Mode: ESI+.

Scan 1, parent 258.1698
81.070:44[C6H9+] 95.049:25[C6H7O+] 97.065:15[C6H9O+] 99.044:19[C5H7O2+] 100.039:43[C4H6NO2+] 101.060:31[C5H9O2+] 111.081:20[C7H11O+] 118.050:17[C4H8NO3+] 123.081:18[C8H11O+] 129.055:19[C6H9O3+] 139.076:17[C8H11O2+] 146.045:100[C5H8NO4+] 149.096:19[C10H13O+] 153.091:13[C9H13O2+] 163.112:26[C11H15O+] 165.091:14[C10H13O2+] 167.107:49[C10H15O2+] 179.107:39[C11H15O2+] 181.123:18[C11H17O2+] 191.107:31[C12H15O2+] 197.118:44[C11H17O3+] 207.102:21 209.118:86[C12H17O3+] 214.144:14[C11H20NO3+] 225.112:25 227.128:53[C12H19O4+] 243.123:15 245.138:81
Best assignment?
C13H24NO4+; most likely C13H23NO4 as [M+H]+. No structure assigned. A better scan would help confirm this. Elutes at 140 s.

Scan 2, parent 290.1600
81.070:14[C6H9+] 95.049:18[C6H7O+] 99.044:39[C5H7O2+] 101.060:18[C5H9O2+] 107.086:13[C8H11+] 109.065:19[C7H9O+] 111.081:19[C7H11O+] 123.081:15[C8H11O+] 125.060:13[C7H9O2+] 127.076:15[C7H11O2+] 130.050:100 132.029:16 135.081:14[C9H11O+] 149.096:20[C10H13O+] 155.107:14[C9H15O2+] 165.091:19[C10H13O2+] 167.107:14[C10H15O2+] 176.055:43[C6H10NO5+] 177.091:17[C11H13O2+] 183.102:43[C10H15O3+] 191.107:22[C12H15O2+] 195.102:30[C11H15O3+] 209.118:23[C12H17O3+] 216.102:14 227.128:15[C12H19O4+] 237.112:59[C13H17O4+] 255.123:39[C13H19O5+] 257.138:16
Identity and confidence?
Tentative composition C13H24NO6+. Elutes at 142 s.

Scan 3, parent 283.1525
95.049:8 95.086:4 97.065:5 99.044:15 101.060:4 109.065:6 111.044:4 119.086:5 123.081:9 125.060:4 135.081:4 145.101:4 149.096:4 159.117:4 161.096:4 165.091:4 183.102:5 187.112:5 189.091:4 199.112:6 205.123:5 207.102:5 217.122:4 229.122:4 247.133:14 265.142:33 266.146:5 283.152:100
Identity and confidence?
Precursor loses H2O to 265.142. By mass alone: 165.091 C10H13O2+, 159.117 C12H15+, 149.096 C10H13O+, 145.101 C11H13+, 135.081 C9H11O+, 125.060 C7H9O2+, 123.081 C8H11O+, 119.086 C9H11+, 111.044 C6H7O2+, 109.065 C7H9O+, 101.060 C5H9O2+, 99.044 C5H7O2+, 97.065 C6H9O+, 95.086 C7H11+, 95.049 C6H7O+. Elutes at 147 s.

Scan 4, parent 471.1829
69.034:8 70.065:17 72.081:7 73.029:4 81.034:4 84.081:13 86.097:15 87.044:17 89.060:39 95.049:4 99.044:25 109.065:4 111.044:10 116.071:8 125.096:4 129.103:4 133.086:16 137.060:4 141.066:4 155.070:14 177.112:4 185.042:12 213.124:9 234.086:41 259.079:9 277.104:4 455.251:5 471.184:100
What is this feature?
By mass alone: 155.070 C8H11O3+, 141.066 C6H9N2O2+, 137.060 C8H9O2+, 133.086 C6H13O3+, 129.103 C6H13N2O+, 125.096 C8H13O+, 116.071 C5H10NO2+, 111.044 C6H7O2+, 109.065 C7H9O+, 99.044 C5H7O2+, 95.049 C6H7O+, 89.060 C4H9O2+, 87.044 C4H7O2+, 86.097 C5H12N+, 84.081 C5H10N+, 81.034 C5H5O+, 73.029 C3H5O2+, 72.081 C4H10N+, 70.065 C4H8N+, 69.034 C4H5O+. Often a marker: 133.086 (polyethylene glycol unit), 89.060 (polyethylene glycol unit), 84.081 (lysine or pipecolate immonium); isomers are possible. Elutes at 146 s.

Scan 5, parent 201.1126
55.055:22[C4H7+] 57.034:14[C3H5O+] 67.055:29[C5H7+] 69.070:17[C5H9+] 71.049:47[C4H7O+] 73.065:37[C4H9O+] 81.070:33[C6H9+] 83.086:50[C6H11+] 85.065:17[C5H9O+] 88.039:41 93.070:50[C7H9+] 95.049:30[C6H7O+] 95.086:88[C7H11+] 97.065:100[C6H9O+] 99.044:40[C5H7O2+] 99.080:58[C6H11O+] 105.070:16[C8H9+] 107.086:17[C8H11+] 109.101:17[C8H13+] 111.081:32[C7H11O+] 123.081:23[C8H11O+] 137.096:20[C9H13O+] 139.076:14[C8H11O2+] 155.107:19[C9H15O2+] 165.091:25[C10H13O2+] 165.128:14 183.102:28[C10H15O3+] 183.138:37
What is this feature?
Tentative composition C10H17O4+. Elutes at 131 s.

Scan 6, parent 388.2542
87.044:4 89.060:100[C4H9O2+ from *CCOCCO] 90.063:4 95.085:4 133.086:61[C6H13O3+ from *CCOCCOCCO] 134.089:4 149.096:3 177.112:14[C8H17O4+ from *CCOCCOCCOCCO] 207.138:3 371.227:15[C16H35O9+]
What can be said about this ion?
Likely Octaethylene glycol, OCCOCCOCCOCCOCCOCCOCCOCCO (C16H34O9, [M+NH4]+). Likely class: Organooxygen compounds. Elutes at 143 s.
Chance of each structure for C16H34O9 [M+NH4]+: Octaethylene glycol, OCCOCCOCCOCCOCCOCCOCCOCCO: 74%; not listed: 26%

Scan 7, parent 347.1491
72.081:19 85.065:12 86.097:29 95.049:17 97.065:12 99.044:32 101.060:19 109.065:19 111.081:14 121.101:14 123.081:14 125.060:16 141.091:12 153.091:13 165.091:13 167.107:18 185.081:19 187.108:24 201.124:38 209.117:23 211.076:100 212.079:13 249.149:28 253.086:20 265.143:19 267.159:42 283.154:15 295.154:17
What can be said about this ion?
By mass alone: 165.091 C10H13O2+, 153.091 C9H13O2+, 141.091 C8H13O2+, 125.060 C7H9O2+, 123.081 C8H11O+, 121.101 C9H13+, 111.081 C7H11O+, 109.065 C7H9O+, 101.060 C5H9O2+, 99.044 C5H7O2+, 97.065 C6H9O+, 95.049 C6H7O+, 86.097 C5H12N+, 85.065 C5H9O+, 72.081 C4H10N+. Often a marker: 86.097 (leucine or isoleucine immonium); isomers are possible. Elutes at 139 s.

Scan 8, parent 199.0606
71.049:8[C4H7O+] 81.070:8[C6H9+] 93.070:20[C7H9+] 95.049:41[C6H7O+] 95.086:11 97.065:16[C6H9O+] 99.044:11[C5H7O2+] 101.060:19[C5H9O2+] 107.086:13 111.081:13[C7H11O+] 121.065:7[C8H9O+] 121.101:9 123.044:18[C7H7O2+] 123.081:13 125.096:7 128.951:8 135.081:19 137.097:8 139.076:9 140.047:100[C7H8O3+•] 145.101:8 153.091:12 155.070:22[C8H11O3+] 163.075:18 163.112:11 181.086:31 181.123:8 199.061:8[C9H11O5+ precursor]
Identity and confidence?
[M+H]+ of C9H10O5; a weak lead is Syringic acid, COc1cc(C(=O)O)cc(OC)c1O or something close to it. Likely class: Benzene and substituted derivatives. Elutes at 140 s.
Chance of each structure for C9H10O5 [M+H]+: Syringic acid, COc1cc(C(=O)O)cc(OC)c1O: 22%; 3-Hydroxy-4,5-dimethoxybenzoic acid, COc1cc(C(=O)O)cc(O)c1OC: 16%; not listed: 62%

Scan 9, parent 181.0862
72.937:10 81.070:9[C6H9+] 93.070:23[C7H9+] 95.049:23[C6H7O+] 95.086:11[C7H11+] 97.065:12[C6H9O+] 99.044:34[C5H7O2+] 105.070:8[C8H9+] 107.086:15[C8H11+] 111.081:8[C7H11O+] 111.968:9 113.964:100 117.070:7[C9H9+] 119.086:8[C9H11+] 121.065:12[C8H9O+] 121.101:12 123.081:38[C8H11O+] 125.060:11[C7H9O2+] 131.975:19 135.081:39[C9H11O+] 137.096:10[C9H13O+] 139.076:9[C8H11O2+] 141.959:27 159.969:14 163.075:98[C10H11O2+] 164.079:12 165.091:12 181.086:37[C10H13O3+ precursor]
Which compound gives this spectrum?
Ion formula C10H13O3+; adduct and structure open. Elutes at 132 s.

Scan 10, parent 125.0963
55.018:5[C3H3O+] 55.055:23[C4H7+] 56.965:6 67.055:5[C5H7+] 69.034:12[C4H5O+] 69.070:6[C5H9+] 71.049:7[C4H7O+] 79.054:23[C6H7+] 80.050:7 81.034:6[C5H5O+] 81.070:38[C6H9+] 83.049:60[C5H7O+] 83.086:12[C6H11+] 84.045:5 84.960:100 91.054:10[C7H7+] 97.065:10[C6H9O+] 98.060:6 98.097:5 102.970:11 105.070:8 107.086:87[C8H11+] 108.044:25 108.081:14 108.089:8 109.065:29[C7H9O+] 109.101:8 125.096:56[C8H13O+ precursor]
What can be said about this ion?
C8H13O+; most likely C8H12O as [M+H]+. No structure assigned. Elutes at 143 s.
Chance of each structure for C8H12O [M+H]+: 3-propan-2-ylidenecyclopentan-1-one, CC(C)=C1CCC(=O)C1: 5%; 3,5-Dimethyl-2-cyclohexen-1-one, CC1=CC(=O)CC(C)C1: 4%; 2,4-dimethylcyclohex-2-en-1-one, CC1=CC(C)CCC1=O: 4%; 1-(5-methylcyclopenten-1-yl)ethanone, CC(=O)C1=CCCC1C: 3%; 2,3-Dimethyl-2-cyclohexen-1-one, CC1=C(C)C(=O)CCC1: 3%; not listed: 81%

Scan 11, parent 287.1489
86.096:8 95.049:10[C6H7O+] 99.044:13[C5H7O2+] 101.060:10[C5H9O2+] 107.049:34[C7H7O+] 123.044:7[C7H7O2+] 123.081:9[C8H11O+] 125.060:15[C7H9O2+] 135.081:19[C9H11O+] 143.107:9[C8H15O2+] 144.066:11 149.096:12[C10H13O+] 163.075:52 167.070:100[C9H11O3+] 168.074:11 172.060:59 173.064:8 193.086:23[C11H13O3+] 195.102:41[C11H15O3+] 207.102:10[C12H15O3+] 207.138:18[C13H19O2+] 209.117:14[C12H17O3+] 211.097:9[C11H15O4+] 213.112:37[C11H17O4+] 235.096:22[C13H15O4+] 235.133:11 253.107:46[C13H17O5+] 271.118:19[C13H19O6+]
What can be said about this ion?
C14H23O6+; most likely C14H22O6 as [M+H]+. No structure assigned. Elutes at 144 s.
Chance of each structure for C14H22O6 [M+H]+: COc1cc(CCCO)cc(OC)c1OC(CO)CO: 29%; not listed: 71%

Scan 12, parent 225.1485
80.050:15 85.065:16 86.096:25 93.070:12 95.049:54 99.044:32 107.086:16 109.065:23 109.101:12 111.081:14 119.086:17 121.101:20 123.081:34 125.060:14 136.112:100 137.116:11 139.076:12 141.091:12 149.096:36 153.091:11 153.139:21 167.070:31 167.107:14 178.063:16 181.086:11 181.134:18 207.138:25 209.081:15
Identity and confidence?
Precursor loses H2O to 207.138. By mass alone: 153.139 C9H17N2+, 153.091 C9H13O2+, 149.096 C10H13O+, 141.091 C8H13O2+, 139.076 C8H11O2+, 125.060 C7H9O2+, 123.081 C8H11O+, 121.101 C9H13+, 119.086 C9H11+, 111.081 C7H11O+, 109.101 C8H13+, 109.065 C7H9O+, 107.086 C8H11+, 99.044 C5H7O2+, 95.049 C6H7O+, 93.070 C7H9+, 86.096 C5H12N+, 85.065 C5H9O+. Often a marker: 86.096 (leucine or isoleucine immonium); isomers are possible. Elutes at 133 s.

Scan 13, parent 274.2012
88.076:59[C4H10NO+] 95.049:70[C6H7O+] 95.085:24[C7H11+] 99.044:79[C5H7O2+] 101.060:39[C5H9O2+] 109.065:52[C7H9O+] 111.081:59[C7H11O+] 114.055:45[C5H8NO2+] 123.081:42[C8H11O+] 135.081:22[C9H11O+] 137.060:37[C8H9O2+] 141.091:29[C8H13O2+] 153.091:80 155.070:82 160.060:64[C6H10NO4+] 165.091:53 179.070:26 183.102:29 193.123:28[C12H17O2+] 205.123:26 211.133:91[C12H19O3+] 221.117:32 223.097:23 223.133:52 239.091:25 239.128:33 241.107:46 241.143:100
Annotation?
Tentative composition C14H28NO4+. A better scan would help confirm this. Elutes at 134 s.

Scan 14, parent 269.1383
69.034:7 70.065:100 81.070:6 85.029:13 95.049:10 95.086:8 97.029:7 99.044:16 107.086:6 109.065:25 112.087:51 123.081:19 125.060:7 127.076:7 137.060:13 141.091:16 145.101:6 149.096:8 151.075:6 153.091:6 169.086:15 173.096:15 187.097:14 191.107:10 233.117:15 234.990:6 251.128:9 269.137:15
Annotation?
Precursor loses 2 H2O to 233.117, C6H10O4 to 123.081. By mass alone: 153.091 C9H13O2+, 151.075 C9H11O2+, 149.096 C10H13O+, 145.101 C11H13+, 141.091 C8H13O2+, 137.060 C8H9O2+, 127.076 C7H11O2+, 125.060 C7H9O2+, 123.081 C8H11O+, 112.087 C5H10N3+, 109.065 C7H9O+, 107.086 C8H11+, 99.044 C5H7O2+, 97.029 C5H5O2+, 95.086 C7H11+, 95.049 C6H7O+, 85.029 C4H5O2+, 81.070 C6H9+, 70.065 C4H8N+, 69.034 C4H5O+. Often a marker: 70.065 (proline immonium); isomers are possible. Elutes at 148 s.

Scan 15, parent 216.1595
71.049:12[C4H7O+] 81.070:27[C6H9+] 93.070:29[C7H9+] 95.049:17[C6H7O+] 95.086:12[C7H11+] 97.065:18[C6H9O+] 99.044:29[C5H7O2+] 102.055:85[C4H8NO2+] 107.086:17[C8H11+] 111.081:82[C7H11O+] 123.081:17[C8H11O+] 127.076:23[C7H11O2+] 127.112:17[C8H15O+] 135.081:34[C9H11O+] 137.096:13[C9H13O+] 139.076:72[C8H11O2+] 141.091:13[C8H13O2+] 153.091:27[C9H13O2+] 155.107:24[C9H15O2+] 163.075:25 165.091:19 180.139:19[C11H18NO+] 181.086:100 182.090:12 183.102:76 198.149:68[C11H20NO2+] 199.097:44 216.160:43[C11H22NO3+ precursor]
What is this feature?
C11H22NO3+; most likely C11H21NO3 as [M+H]+. No structure assigned. Elutes at 139 s.

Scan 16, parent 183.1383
71.049:17[C4H7O+] 72.937:11 73.065:14[C4H9O+] 81.070:17[C6H9+] 85.065:7[C5H9O+] 93.070:20[C7H9+] 95.086:17[C7H11+] 97.065:46[C6H9O+] 99.044:23[C5H7O2+] 99.080:31[C6H11O+] 105.070:8[C8H9+] 109.065:10[C7H9O+] 109.101:7[C8H13+] 111.081:7[C7H11O+] 113.964:100 119.086:9[C9H11+] 123.081:20[C8H11O+] 125.060:34[C7H9O2+] 127.076:8[C7H11O2+] 131.975:20 137.096:17[C9H13O+] 141.959:25 147.081:7 153.055:42 154.063:10 159.969:12 165.091:17 183.138:11[C11H19O2+ precursor]
Which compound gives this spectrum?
Ion formula C11H19O2+; adduct and structure open. A better scan would help confirm this. Elutes at 134 s.

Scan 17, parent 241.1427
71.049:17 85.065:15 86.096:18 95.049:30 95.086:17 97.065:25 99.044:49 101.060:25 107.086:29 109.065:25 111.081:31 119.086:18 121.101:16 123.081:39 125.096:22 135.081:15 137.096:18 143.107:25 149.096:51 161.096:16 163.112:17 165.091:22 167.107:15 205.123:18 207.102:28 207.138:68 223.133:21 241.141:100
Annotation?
Precursor loses H2O to 223.133, 2 H2O to 205.123, C6H10O4 to 95.086. By mass alone: 163.112 C11H15O+, 149.096 C10H13O+, 143.107 C8H15O2+, 137.096 C9H13O+, 135.081 C9H11O+, 125.096 C8H13O+, 123.081 C8H11O+, 121.101 C9H13+, 119.086 C9H11+, 111.081 C7H11O+, 109.065 C7H9O+, 107.086 C8H11+, 101.060 C5H9O2+, 99.044 C5H7O2+, 97.065 C6H9O+, 95.086 C7H11+, 95.049 C6H7O+, 86.096 C5H12N+, 85.065 C5H9O+, 71.049 C4H7O+. Often a marker: 86.096 (leucine or isoleucine immonium); isomers are possible. Elutes at 139 s.

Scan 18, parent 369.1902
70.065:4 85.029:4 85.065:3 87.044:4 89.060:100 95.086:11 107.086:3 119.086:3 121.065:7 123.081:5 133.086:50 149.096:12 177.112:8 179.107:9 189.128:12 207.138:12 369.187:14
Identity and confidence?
Precursor loses C6H10O5 to 207.138, C6H12O6 to 189.128. Tentative formulas, best first: C19H29O7+ (score 0.58, explains 94%). If C19H29O7+: assigned ions: 207.138 C13H19O2+, 189.128 C13H17O+, 179.107 C11H15O2+, 177.112 C8H17O4+, 149.096 C10H13O+, 133.086 C6H13O3+, 123.081 C8H11O+, 121.065 C8H9O+, 95.086 C7H11+, 89.060 C4H9O2+, 87.044 C4H7O2+, 85.029 C4H5O2+. Elutes at 142 s.

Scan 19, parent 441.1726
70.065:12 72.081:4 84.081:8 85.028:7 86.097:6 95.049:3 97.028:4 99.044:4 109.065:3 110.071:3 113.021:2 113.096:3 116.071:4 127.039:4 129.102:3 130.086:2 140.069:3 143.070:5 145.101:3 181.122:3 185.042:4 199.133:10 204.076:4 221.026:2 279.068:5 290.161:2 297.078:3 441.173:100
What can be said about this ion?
By mass alone: 145.101 C11H13+, 143.070 C7H11O3+, 130.086 C6H12NO2+, 129.102 C6H13N2O+, 127.039 C6H7O3+, 116.071 C5H10NO2+, 113.096 C7H13O+, 110.071 C5H8N3+, 109.065 C7H9O+, 99.044 C5H7O2+, 97.028 C5H5O2+, 95.049 C6H7O+, 86.097 C5H12N+, 85.028 C4H5O2+, 84.081 C5H10N+, 72.081 C4H10N+, 70.065 C4H8N+. Often a marker: 110.071 (histidine immonium), 86.097 (leucine or isoleucine immonium), 84.081 (lysine or pipecolate immonium); isomers are possible. Tentative formulas, best first: C17H25N6O8+ (score 0.31, explains 96%). Elutes at 136 s.

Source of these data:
Sample origin: Homo sapiens
Acquired on: Q Exactive
Study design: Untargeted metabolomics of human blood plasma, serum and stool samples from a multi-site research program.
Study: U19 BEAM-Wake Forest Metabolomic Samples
